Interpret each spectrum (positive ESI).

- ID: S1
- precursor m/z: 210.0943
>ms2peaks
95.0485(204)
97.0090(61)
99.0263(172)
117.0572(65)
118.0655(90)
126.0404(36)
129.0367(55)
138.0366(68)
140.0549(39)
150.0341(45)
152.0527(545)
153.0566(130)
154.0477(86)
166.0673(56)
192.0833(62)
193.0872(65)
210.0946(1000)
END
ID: Ion C11H16NOS+, likely [M+H]+ of C11H15NOS; structure open. Estimated probability 0.74. Elutes at 2.5 min.
Annotated peaks: 95.0485 = C6H7O+; 99.0263 = C5H7S+; 117.0572 = C8H7N+•; 118.0655 = C8H8N+; 129.0367 = C6H9OS+; 138.0366 = C7H8NS+; 192.0833 = C11H14NS+; 210.0946 = precursor

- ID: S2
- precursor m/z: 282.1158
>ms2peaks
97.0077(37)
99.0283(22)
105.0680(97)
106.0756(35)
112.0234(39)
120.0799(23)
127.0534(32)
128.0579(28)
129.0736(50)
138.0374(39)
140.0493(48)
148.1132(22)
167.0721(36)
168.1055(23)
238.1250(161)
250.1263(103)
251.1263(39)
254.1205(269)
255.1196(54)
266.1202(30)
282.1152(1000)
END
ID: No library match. Tentative formulas, best first: C14H20NO3S+, score 0.35. Losses from the precursor: CO to 254.1205, CO2 to 238.1250. Elutes at 2.6 min.

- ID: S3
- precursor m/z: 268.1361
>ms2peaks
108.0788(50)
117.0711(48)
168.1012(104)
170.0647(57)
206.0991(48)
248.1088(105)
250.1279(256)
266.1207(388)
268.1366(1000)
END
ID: Composition C14H22NO2S+; not identified further. This scan alone may not settle the call. Elutes at 2.6 min.

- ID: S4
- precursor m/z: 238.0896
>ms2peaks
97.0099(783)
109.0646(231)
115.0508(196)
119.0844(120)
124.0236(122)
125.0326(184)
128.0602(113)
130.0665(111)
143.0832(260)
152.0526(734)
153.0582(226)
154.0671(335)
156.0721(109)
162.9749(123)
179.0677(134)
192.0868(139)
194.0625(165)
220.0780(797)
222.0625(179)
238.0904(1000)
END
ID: Composition C12H16NO2S+; not identified further. This scan alone may not settle the call. Estimated probability 0.96. Elutes at 2.6 min.
Annotated peaks: 97.0099 = C5H5S+; 109.0646 = C7H9O+; 119.0844 = C9H11+; 194.0625 = C10H12NOS+; 220.0780 = C12H14NOS+; 238.0904 = precursor

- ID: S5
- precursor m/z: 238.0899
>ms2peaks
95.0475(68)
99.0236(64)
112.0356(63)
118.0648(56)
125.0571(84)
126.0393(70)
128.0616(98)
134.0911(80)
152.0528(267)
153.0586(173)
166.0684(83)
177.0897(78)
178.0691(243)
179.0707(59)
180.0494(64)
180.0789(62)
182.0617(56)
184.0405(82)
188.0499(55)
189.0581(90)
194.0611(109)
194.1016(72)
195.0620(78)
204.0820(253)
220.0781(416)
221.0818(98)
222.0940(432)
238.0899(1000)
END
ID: Ion formula probably C12H16NO2S+. Elutes at 2.7 min.

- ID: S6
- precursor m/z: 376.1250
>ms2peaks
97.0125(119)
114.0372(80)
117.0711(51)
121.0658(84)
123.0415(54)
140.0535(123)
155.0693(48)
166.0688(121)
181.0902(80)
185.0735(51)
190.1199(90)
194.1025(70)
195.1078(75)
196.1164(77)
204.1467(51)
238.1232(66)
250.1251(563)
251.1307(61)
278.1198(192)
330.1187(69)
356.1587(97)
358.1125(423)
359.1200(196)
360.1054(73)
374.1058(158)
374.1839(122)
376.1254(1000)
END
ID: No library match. Tentative formulas, best first: C16H26NO5S2+, score 0.16. Losses from the precursor: H2O to 358.1125, CH2O2 to 330.1187. Low-mass fragments fit 121.0658 C8H9O+. Elutes at 2.7 min.

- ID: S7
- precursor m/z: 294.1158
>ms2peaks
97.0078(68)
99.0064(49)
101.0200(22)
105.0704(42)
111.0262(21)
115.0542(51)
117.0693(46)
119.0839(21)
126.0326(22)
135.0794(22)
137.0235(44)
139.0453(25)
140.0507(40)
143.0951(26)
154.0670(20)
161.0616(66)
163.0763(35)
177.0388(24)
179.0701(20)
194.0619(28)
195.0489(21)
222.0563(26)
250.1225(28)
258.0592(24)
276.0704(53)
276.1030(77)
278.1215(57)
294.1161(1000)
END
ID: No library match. No formula scored well. Low-mass fragments fit 117.0693 C9H9+, 115.0542 C9H7+, 105.0704 C8H9+. Elutes at 2.7 min.

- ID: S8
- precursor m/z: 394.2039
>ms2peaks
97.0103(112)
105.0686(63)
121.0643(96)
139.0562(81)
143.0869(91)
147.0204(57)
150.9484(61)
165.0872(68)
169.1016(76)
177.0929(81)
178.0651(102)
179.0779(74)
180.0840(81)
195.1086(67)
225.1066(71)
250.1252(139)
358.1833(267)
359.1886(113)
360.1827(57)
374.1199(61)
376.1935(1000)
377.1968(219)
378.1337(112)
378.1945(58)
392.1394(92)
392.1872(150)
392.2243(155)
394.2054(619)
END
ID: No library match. No formula scored well. Losses from the precursor: H2O to 376.1935, 2 H2O to 358.1833. Low-mass fragments fit 169.1016 C13H13+. Elutes at 2.7 min.

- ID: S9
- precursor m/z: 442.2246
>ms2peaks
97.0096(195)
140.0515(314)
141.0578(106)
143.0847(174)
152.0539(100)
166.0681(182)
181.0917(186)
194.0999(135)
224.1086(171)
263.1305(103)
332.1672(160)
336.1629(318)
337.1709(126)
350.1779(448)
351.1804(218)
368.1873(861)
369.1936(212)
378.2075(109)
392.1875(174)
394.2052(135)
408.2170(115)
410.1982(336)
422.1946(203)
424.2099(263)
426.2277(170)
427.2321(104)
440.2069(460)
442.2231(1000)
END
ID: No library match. No formula scored well. Losses from the precursor: CH4O to 410.1982, CH2O2 + H2O to 378.2075. Elutes at 2.7 min.

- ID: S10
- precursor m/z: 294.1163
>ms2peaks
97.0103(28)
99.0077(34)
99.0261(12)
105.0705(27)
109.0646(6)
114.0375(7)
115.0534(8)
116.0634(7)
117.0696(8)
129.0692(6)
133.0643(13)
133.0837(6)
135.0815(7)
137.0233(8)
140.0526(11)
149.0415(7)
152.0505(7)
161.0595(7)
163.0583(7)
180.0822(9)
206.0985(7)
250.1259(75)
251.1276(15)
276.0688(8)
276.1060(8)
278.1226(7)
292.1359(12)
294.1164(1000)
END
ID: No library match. Tentative formulas, best first: C15H20NO3S+, score 0.88. If right, neutral C15H19NO3S, [M+H]+. Under C15H20NO3S+: fragment formulas: 276.1060 C15H18NO2S+, 250.1259 C14H20NOS+, 206.0985 C12H16NS+, 163.0583 C10H11S+, 161.0595 C10H9O2+, 149.0415 C9H9S+, 140.0526 C7H10NS+, 137.0233 C7H5O3+, 135.0815 C9H11O+, 133.0643 C9H9O+, 129.0692 C10H9+, 117.0696 C9H9+, 115.0534 C9H7+, 114.0375 C5H8NS+, 109.0646 C7H9O+, 105.0705 C8H9+, 99.0261 C5H7S+, 99.0077 C4H3O3+, 97.0103 C5H5S+. Losses from the precursor: H2O to 276.1060, CO2 to 250.1259. Elutes at 2.7 min.

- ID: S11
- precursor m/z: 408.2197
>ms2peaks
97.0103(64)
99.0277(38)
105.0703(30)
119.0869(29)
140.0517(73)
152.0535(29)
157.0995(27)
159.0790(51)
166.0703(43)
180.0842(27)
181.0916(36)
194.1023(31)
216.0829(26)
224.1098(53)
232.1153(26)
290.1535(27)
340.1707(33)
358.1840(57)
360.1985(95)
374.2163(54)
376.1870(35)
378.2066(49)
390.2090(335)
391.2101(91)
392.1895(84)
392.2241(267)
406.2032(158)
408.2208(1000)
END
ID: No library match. No formula scored well. Losses from the precursor: H2O to 390.2090, CH2O to 378.2066. Low-mass fragments fit 105.0703 C8H9+. Elutes at 2.7 min.

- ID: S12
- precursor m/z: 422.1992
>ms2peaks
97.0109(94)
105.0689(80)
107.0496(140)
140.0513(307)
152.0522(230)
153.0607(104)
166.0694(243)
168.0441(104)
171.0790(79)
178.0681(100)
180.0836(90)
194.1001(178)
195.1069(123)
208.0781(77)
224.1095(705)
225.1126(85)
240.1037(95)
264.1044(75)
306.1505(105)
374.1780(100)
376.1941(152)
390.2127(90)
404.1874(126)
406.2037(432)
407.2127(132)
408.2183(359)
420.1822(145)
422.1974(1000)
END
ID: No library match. No formula scored well. Losses from the precursor: H2O to 404.1874, CH2O2 to 376.1941. Low-mass fragments fit 107.0496 C7H7O+. Elutes at 2.7 min.

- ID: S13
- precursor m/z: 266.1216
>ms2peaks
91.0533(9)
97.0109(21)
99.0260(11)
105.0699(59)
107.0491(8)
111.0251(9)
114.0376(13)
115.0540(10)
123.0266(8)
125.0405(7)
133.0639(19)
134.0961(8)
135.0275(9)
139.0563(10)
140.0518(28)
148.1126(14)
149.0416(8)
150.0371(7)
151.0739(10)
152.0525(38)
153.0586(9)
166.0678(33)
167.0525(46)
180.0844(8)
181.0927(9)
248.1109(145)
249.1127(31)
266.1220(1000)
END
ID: Ion C14H20NO2S+, likely [M+H]+ of C14H19NO2S; structure open. Estimated probability 0.77. Elutes at 2.8 min.
Annotated peaks: 91.0533 = C7H7+; 97.0109 = C5H5S+; 99.0260 = C5H7S+; 105.0699 = C8H9+; 107.0491 = C7H7O+; 111.0251 = C6H7S+; 114.0376 = C5H8NS+; 115.0540 = C9H7+; 123.0266 = C7H7S+; 133.0639 = C9H9O+; 134.0961 = C9H12N+; 140.0518 = C7H10NS+; 148.1126 = C10H14N+; 149.0416 = C9H9S+; 150.0371 = C8H8NS+; 167.0525 = C9H11OS+; 180.0844 = C10H14NS+; 248.1109 = C14H18NOS+; 266.1220 = precursor

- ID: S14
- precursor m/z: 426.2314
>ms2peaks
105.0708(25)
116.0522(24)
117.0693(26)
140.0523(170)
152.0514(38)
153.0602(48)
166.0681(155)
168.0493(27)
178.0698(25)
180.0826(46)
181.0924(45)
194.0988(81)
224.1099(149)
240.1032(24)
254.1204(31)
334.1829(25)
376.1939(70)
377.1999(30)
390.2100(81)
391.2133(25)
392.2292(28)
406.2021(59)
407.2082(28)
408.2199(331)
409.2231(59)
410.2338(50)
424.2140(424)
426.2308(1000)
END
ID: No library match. Tentative formulas, best first: C22H36NO5S+, score 0.68. Under C22H36NO5S+: fragment formulas: 408.2199 C22H34NO4S+, 390.2100 C22H32NO3S+, 376.1939 C21H30NO3S+, 334.1829 C19H28NO2S+, 254.1204 C13H20NO2S+, 224.1099 C12H18NOS+, 194.0988 C11H16NS+, 178.0698 C6H12NO5+, 140.0523 C7H10NS+, 117.0693 C9H9+, 116.0522 C5H10NS+, 105.0708 C8H9+. Losses from the precursor: H2O to 408.2199, 2 H2O to 390.2100. Elutes at 2.8 min.

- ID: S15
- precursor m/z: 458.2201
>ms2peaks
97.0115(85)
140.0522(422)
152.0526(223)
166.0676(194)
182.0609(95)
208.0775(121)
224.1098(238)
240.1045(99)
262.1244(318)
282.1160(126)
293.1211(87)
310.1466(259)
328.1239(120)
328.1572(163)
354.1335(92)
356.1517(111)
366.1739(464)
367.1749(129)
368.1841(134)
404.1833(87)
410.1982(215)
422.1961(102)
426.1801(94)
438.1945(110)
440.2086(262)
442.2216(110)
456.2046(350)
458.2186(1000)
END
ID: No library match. No formula scored well. Losses from the precursor: H2O to 440.2086, 2 H2O to 422.1961. Elutes at 2.8 min.

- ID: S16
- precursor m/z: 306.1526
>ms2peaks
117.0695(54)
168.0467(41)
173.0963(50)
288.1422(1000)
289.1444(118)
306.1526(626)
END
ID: Ion C17H24NO2S+, likely [M+H]+ of C17H23NO2S; structure open. Estimated probability 0.85. Elutes at 2.8 min.
Annotated peaks: 117.0695 = C9H9+; 173.0963 = C12H13O+; 288.1422 = C17H22NOS+; 306.1526 = precursor

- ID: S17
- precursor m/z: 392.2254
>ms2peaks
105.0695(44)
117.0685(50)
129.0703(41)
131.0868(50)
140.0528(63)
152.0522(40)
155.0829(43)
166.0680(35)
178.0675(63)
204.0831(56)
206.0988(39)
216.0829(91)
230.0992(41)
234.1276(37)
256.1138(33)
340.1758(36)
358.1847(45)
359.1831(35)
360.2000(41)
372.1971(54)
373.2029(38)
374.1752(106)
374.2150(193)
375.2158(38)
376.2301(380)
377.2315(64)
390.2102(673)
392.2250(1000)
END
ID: Ion formula probably C22H34NO3S+. This scan alone may not settle the call. Elutes at 2.8 min.

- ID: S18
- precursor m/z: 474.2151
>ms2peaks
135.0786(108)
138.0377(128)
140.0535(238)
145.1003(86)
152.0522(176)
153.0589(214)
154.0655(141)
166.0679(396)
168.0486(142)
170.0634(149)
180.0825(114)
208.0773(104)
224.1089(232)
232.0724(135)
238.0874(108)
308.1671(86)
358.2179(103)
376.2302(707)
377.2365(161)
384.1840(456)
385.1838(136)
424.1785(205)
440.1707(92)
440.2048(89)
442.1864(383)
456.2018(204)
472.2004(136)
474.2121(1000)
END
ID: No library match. Tentative formulas, best first: C22H36NO8S+, score 0.33. Losses from the precursor: H2O to 456.2018, CH4O to 442.1864. Elutes at 2.8 min.

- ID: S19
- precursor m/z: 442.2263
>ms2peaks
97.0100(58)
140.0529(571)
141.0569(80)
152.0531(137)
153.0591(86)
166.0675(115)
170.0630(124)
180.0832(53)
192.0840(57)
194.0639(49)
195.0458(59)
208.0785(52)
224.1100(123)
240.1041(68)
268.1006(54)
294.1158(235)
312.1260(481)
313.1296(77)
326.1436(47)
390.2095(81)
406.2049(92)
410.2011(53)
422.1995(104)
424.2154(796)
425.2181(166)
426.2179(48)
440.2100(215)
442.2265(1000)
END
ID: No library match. Tentative formulas, best first: C22H36NO6S+, score 0.70. Under C22H36NO6S+: fragments: 424.2154 C22H34NO5S+, 410.2011 C21H32NO5S+, 406.2049 C22H32NO4S+, 326.1436 C16H24NO4S+, 312.1260 C15H22NO4S+, 294.1158 C15H20NO3S+, 268.1006 C13H18NO3S+, 240.1041 C12H18NO2S+, 224.1100 C12H18NOS+, 208.0785 C11H14NOS+, 194.0639 C10H12NOS+, 192.0840 C11H14NS+, 180.0832 C10H14NS+, 170.0630 C8H12NOS+, 140.0529 C7H10NS+, 97.0100 C5H5S+. Losses from the precursor: H2O to 424.2154, 2 H2O to 406.2049. Elutes at 2.8 min.

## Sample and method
Organism or sample type: Cyanobacteria
MS platform: maXis
Project: Cyanobacteria Plate 32 33 34
Accession: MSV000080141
